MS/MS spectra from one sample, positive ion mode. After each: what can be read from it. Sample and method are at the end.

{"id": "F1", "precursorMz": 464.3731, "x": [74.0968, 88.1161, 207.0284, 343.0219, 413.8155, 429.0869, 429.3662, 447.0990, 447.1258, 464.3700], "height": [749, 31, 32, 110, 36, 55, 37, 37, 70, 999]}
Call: Tentative composition C28H50NO4+. A better scan would help confirm this. Observed at 542 s.
Peak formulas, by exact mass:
  74.0968 C4H12N+
  464.3700 C28H50NO4+ precursor

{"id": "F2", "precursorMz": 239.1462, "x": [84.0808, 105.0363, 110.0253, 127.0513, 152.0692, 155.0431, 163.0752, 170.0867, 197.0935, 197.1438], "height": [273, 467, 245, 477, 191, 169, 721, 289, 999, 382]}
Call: By mass alone: 84.0808 C5H10N+. Possible markers: 84.0808 (lysine or pipecolate immonium). Observed at 547 s.

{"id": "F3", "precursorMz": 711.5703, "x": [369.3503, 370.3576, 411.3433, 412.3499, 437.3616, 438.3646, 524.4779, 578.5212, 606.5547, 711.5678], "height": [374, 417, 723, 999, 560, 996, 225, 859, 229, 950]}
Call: Ion formula C47H76NaO3+; adduct and structure open. Another ion of the same compound would help confirm this. Observed at 551 s.

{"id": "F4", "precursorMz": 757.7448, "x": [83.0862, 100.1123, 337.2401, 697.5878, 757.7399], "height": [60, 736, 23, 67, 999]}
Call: By mass alone: 100.1123 C6H14N+, 83.0862 C6H11+. Observed at 552 s.

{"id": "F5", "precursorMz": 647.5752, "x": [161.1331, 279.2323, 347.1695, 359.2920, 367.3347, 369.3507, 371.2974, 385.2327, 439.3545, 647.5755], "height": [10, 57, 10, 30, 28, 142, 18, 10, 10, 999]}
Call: Tentatively the lipid CE 18:3 (C45H74O2, [M+H]+). Observed at 552 s.
Peak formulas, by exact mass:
  161.1331 C12H17+
  279.2323 C18H31O2+
  359.2920 C24H39O2+
  367.3347 C27H43+
  369.3507 C27H45+
  439.3545 C30H47O2+
  647.5755 C45H75O2+ precursor

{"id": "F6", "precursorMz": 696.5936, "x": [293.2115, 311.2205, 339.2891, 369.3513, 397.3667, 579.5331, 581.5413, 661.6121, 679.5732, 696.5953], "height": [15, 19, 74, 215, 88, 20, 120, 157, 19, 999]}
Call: Tentative composition C45H78NO4+. Observed at 553 s.
Peak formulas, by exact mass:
  293.2115 C18H29O3+
  311.2205 C18H31O4+
  339.2891 C21H39O3+
  369.3513 C27H45+
  397.3667 C25H49O3+
  579.5331 C37H71O4+
  696.5953 C45H78NO4+ precursor

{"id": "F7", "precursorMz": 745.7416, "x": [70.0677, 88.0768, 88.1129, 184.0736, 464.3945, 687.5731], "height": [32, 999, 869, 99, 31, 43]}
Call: By mass alone: 88.1129 C5H14N+, 88.0768 C4H10NO+. Observed at 553 s.

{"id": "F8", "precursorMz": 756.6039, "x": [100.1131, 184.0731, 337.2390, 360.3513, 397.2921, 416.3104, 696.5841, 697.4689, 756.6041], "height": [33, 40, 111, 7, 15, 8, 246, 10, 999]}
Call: Neutral losses: C2H4O2 to 696.5841. By mass alone: 100.1131 C6H14N+. Observed at 554 s.

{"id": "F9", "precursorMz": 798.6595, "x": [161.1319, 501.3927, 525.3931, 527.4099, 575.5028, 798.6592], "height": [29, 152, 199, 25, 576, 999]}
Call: Tentative composition C50H88NO6+. Observed at 558 s.
Peak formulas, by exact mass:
  161.1319 C12H17+
  501.3927 C32H53O4+
  525.3931 C34H53O4+
  527.4099 C34H55O4+
  575.5028 C37H67O4+
  798.6592 C50H88NO6+ precursor

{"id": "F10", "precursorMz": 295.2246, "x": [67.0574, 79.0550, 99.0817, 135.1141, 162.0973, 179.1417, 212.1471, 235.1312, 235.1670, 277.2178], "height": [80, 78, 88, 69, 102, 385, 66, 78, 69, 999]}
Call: Candidate ion formulas, none certain: C18H31O3+ (46% of fragment height). The first would be C18H30O3 as [M+H]+. Assuming C18H31O3+: assigned ions: 277.2178 C18H29O2+, 179.1417 C12H19O+, 79.0550 C6H7+. Observed at 562 s.

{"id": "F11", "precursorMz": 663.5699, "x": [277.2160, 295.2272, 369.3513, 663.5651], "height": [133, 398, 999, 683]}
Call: Likely formula C45H74O3 ([M+H]+, ion C45H75O3+). Likely class: Steroids and steroid derivatives. Observed at 562 s.
Chance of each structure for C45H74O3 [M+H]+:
  CCCCCc1oc(CCCCCCC(=O)OC2CCC3(C)C(=CCC4C3CCC3(C)C(C(C)CCCC(C)C)CCC43)C2)c(C)c1C: 14%
  something else: 86%
Peak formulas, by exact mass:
  277.2160 C18H29O2+
  295.2272 C18H31O3+
  369.3513 C27H45+
  663.5651 C45H75O3+ precursor

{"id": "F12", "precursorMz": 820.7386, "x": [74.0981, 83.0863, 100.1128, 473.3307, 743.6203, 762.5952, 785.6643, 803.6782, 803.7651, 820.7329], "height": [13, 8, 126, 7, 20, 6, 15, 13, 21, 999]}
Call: Tentative composition C51H98NO6+. A better scan would help confirm this. Observed at 568 s.
Peak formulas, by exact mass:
  83.0863 C6H11+
  820.7329 C51H98NO6+ precursor

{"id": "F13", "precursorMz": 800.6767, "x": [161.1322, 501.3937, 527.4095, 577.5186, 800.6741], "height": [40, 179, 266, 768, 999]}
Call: Tentative composition C50H90NO6+. Observed at 573 s.
Peak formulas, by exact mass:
  161.1322 C12H17+
  501.3937 C32H53O4+
  527.4095 C34H55O4+
  577.5186 C37H69O4+
  800.6741 C50H90NO6+ precursor

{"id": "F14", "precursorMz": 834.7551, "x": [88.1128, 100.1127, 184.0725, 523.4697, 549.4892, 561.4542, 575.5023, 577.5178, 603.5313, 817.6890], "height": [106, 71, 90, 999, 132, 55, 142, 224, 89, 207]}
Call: Tentative composition C52H100NO6+. Observed at 573 s.
Peak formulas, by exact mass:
  523.4697 C33H63O4+
  549.4892 C35H65O4+
  575.5023 C37H67O4+
  577.5178 C37H69O4+
  603.5313 C39H71O4+

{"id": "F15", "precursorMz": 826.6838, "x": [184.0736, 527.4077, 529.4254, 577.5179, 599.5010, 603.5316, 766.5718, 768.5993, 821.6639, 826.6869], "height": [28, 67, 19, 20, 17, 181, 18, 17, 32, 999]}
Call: Tentative composition C52H92NO6+. Observed at 578 s.
Peak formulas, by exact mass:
  184.0736 C9H12O4+•
  527.4077 C34H55O4+
  529.4254 C34H57O4+
  577.5179 C37H69O4+
  599.5010 C39H67O4+
  603.5316 C39H71O4+
  826.6869 C52H92NO6+ precursor

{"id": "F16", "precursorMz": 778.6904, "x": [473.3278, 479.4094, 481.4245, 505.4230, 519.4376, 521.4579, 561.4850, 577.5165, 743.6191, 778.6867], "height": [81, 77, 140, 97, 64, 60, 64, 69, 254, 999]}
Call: Ion formula C48H92NO6+; adduct and structure open. Likely class: Glycerolipids. Observed at 580 s.
Peak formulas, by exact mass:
  479.4094 C30H55O4+
  481.4245 C30H57O4+
  505.4230 C32H57O4+
  519.4376 C33H59O4+
  521.4579 C33H61O4+
  561.4850 C36H65O4+
  577.5165 C37H69O4+
  778.6867 C48H92NO6+ precursor

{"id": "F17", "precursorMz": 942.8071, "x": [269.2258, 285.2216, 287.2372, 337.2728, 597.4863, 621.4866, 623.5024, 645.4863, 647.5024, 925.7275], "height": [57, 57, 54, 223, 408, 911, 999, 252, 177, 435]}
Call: Ion formula C57H109NNaO7+; adduct and structure open. Another ion of the same compound would help confirm this. Observed at 582 s.

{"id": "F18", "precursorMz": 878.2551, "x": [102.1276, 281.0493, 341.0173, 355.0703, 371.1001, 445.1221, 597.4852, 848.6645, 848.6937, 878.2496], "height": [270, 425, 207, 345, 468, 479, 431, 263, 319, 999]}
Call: By mass alone: 102.1276 C6H16N+. Observed at 586 s.

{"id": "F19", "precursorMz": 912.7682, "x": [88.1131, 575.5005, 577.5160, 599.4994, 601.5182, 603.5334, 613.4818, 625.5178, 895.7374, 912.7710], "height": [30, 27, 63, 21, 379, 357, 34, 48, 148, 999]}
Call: Tentative composition C57H102NO7+. Observed at 586 s.
Peak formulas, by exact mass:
  575.5005 C37H67O4+
  577.5160 C37H69O4+
  599.4994 C39H67O4+
  601.5182 C39H69O4+
  603.5334 C39H71O4+
  613.4818 C39H65O5+
  625.5178 C41H69O4+
  895.7374 C57H99O7+ (NH3 lost)
  912.7710 C57H102NO7+ precursor

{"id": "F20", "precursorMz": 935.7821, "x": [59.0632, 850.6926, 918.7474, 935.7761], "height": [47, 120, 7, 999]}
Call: Tentative composition C59H103N2O6+. Another ion of the same compound would help confirm this. Observed at 592 s.
Peak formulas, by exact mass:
  850.6926 C54H92NO6+ (C5H11N lost)
  918.7474 C59H100NO6+ (NH3 lost)
  935.7761 C59H103N2O6+ precursor

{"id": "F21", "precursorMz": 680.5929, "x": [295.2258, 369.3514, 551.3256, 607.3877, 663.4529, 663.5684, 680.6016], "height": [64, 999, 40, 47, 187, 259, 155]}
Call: Tentatively CCCc1oc(CCCCCCCCC(=O)OC2CCC3(C)C(=CCC4C3CCC3(C)C(C(C)CCCC(C)C)CCC43)C2)c(C)c1C or a related isomer (C45H74O3, [M+NH4]+). Observed at 596 s.
Peak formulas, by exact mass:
  295.2258 C18H31O3+
  369.3514 C27H45+
  663.5684 C45H75O3+ (NH3 lost)
  680.6016 C45H78NO3+ precursor

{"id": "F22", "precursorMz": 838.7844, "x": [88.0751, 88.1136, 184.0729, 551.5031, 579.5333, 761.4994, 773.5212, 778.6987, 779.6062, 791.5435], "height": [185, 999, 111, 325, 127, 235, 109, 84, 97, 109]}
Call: Ion formula C52H104NO6+; adduct and structure open. A better scan would help confirm this. Observed at 601 s.

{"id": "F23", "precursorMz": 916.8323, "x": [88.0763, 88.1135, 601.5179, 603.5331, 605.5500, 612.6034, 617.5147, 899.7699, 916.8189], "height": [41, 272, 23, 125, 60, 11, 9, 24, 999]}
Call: Ion formula C58H110NO6+; adduct and structure open. Observed at 607 s.

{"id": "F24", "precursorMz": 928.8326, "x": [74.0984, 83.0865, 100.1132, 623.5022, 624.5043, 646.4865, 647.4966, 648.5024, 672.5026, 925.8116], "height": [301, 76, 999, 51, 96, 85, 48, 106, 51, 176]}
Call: Tentative composition C59H110NO6+. Observed at 607 s.
Peak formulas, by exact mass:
  83.0865 C6H11+

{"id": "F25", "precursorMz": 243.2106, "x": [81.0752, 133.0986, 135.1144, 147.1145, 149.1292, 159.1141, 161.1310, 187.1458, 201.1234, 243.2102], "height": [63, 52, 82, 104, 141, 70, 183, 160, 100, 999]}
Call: Tentative composition C18H27+. A better scan would help confirm this. Observed at 639 s.

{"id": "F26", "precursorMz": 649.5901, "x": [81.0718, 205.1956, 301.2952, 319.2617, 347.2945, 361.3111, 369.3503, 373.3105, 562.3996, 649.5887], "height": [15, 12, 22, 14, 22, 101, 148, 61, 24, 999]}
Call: Tentatively the lipid CE 18:2 (C45H76O2, [M+H]+). Observed at 639 s.
Peak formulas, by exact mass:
  205.1956 C15H25+
  319.2617 C21H35O2+
  347.2945 C23H39O2+
  361.3111 C24H41O2+
  369.3503 C27H45+
  373.3105 C25H41O2+
  649.5887 C45H77O2+ precursor

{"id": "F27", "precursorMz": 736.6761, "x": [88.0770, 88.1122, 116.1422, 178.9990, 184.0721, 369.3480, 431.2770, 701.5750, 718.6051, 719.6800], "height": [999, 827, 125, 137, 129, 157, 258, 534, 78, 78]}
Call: By mass alone: 116.1422 C7H18N+, 88.1122 C5H14N+. Observed at 640 s.

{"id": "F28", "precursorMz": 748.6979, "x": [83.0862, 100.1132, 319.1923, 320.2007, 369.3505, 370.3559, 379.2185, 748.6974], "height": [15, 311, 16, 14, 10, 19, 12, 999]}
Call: Tentative composition C51H90NO2+. Observed at 640 s.

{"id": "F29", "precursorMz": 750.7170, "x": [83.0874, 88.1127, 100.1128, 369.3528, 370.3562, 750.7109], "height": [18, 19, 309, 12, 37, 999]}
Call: By mass alone: 100.1128 C6H14N+, 88.1127 C5H14N+. Observed at 653 s.

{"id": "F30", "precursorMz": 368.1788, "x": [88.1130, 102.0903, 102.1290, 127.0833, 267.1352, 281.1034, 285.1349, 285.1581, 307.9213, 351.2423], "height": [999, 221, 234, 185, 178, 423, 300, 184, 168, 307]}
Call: By mass alone: 88.1130 C5H14N+. Observed at 655 s.

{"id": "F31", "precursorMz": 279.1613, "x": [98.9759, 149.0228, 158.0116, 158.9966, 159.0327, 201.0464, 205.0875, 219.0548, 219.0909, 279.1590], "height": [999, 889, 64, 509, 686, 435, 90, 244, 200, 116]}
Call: Probably not a sample metabolite as such: calcium adduct ion, CaC10H27N2O4+. Observed at 667 s.

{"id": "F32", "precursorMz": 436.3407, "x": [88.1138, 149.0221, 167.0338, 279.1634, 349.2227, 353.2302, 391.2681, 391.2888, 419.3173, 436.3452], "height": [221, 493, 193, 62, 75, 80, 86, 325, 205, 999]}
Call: Ion formula C26H46NO4+; adduct and structure open. A better scan would help confirm this. Observed at 670 s.

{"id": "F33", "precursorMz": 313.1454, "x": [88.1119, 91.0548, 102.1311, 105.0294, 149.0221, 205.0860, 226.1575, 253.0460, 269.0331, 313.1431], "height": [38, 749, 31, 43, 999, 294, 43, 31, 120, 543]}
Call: [M+H]+ of C19H20O4; probably Benzyl butyl phthalate, CCCCOC(=O)c1ccccc1C(=O)OCc1ccccc1 or a near isomer. Likely class: Benzene and substituted derivatives. Observed at 677 s.
Chance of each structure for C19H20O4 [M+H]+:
  Benzyl butyl phthalate, CCCCOC(=O)c1ccccc1C(=O)OCc1ccccc1: 44%
  something else: 56%
Peak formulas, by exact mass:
  91.0548 C7H7+
  149.0221 C8H5O3+
  205.0860 C12H13O3+
  313.1431 C19H21O4+ precursor

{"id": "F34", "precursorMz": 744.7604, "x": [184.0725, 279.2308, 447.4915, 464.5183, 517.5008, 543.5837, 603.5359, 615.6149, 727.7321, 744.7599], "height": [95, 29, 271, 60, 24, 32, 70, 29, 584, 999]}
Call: Likely formula C50H94O2 ([M+NH4]+, ion C50H98NO2+). Observed at 680 s.
Chance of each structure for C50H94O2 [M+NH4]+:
  dotriacontyl (9Z,12Z,15Z)-octadeca-9,12,15-trienoate, CCC=CCC=CCC=CCCCCCCCC(=O)OCCCCCCCCCCCCCCCCCCCCCCCCCCCCCCCC: 28%
  CCC=CCC=CCC=CCCCCCCCC(=O)OCCCCCCCCCCCCCCCCCCCCCCCCCCCCC(C)CC: 8%
  CCC=CCC=CCC=CCCCCCCCC(=O)OCCCCCCCCCCCCCCCCCCCCCCCCCCCCCC(C)C: 7%
  something else: 57%
Peak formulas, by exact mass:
  279.2308 C18H31O2+
  447.4915 C32H63+
  464.5183 C32H66N+
  517.5008 C35H65O2+
  543.5837 C39H75+
  727.7321 C50H95O2+ (NH3 lost)
  744.7599 C50H98NO2+ precursor

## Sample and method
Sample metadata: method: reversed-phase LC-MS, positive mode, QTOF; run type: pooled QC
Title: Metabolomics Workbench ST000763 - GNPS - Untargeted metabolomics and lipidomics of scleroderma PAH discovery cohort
